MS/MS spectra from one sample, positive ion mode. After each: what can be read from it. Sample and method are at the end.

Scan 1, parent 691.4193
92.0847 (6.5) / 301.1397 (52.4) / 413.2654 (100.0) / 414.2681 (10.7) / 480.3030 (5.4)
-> Best ion formula, uncertain: C40H60NaO8+. This scan alone may not settle the call. tR 989 s.

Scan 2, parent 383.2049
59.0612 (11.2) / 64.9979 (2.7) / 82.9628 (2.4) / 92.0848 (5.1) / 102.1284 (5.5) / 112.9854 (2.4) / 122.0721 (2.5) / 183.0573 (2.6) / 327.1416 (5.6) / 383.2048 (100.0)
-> Best ion formula, uncertain: C18H32NaO7+. This scan alone may not settle the call. tR 993 s.

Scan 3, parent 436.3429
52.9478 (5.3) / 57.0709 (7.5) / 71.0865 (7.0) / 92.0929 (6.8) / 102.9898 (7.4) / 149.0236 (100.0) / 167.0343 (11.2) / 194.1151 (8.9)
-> C26H46NO4+; most likely C26H42O4 as [M+NH4]+. No structure assigned. Confidence 0.91. tR 1014 s.
Possible structures for C26H42O4 [M+NH4]+ (probability): 11% Dinonyl phthalate, CCCCCCCCCOC(=O)c1ccccc1C(=O)OCCCCCCCCC; 5% Octyl decyl phthalate, CCCCCCCCCCOC(=O)c1ccccc1C(=O)OCCCCCCCC; 4% 1-O-heptyl 2-O-undecyl benzene-1,2-dicarboxylate, CCCCCCCCCCCOC(=O)c1ccccc1C(=O)OCCCCCCC; 3% bis(2-ethylheptyl) benzene-1,2-dicarboxylate, CCCCCC(CC)COC(=O)c1ccccc1C(=O)OCC(CC)CCCCC; 77% other
Peak formulas, by exact mass: 57.0709: C4H9+; 71.0865: C5H11+; 149.0236: C8H5O3+; 167.0343: C8H7O4+

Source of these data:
Organism or sample type: Homo sapiens
Material: plasma
Extract: chloroform/methanol (2:1)
Method: positive mode (ESI+)
Study: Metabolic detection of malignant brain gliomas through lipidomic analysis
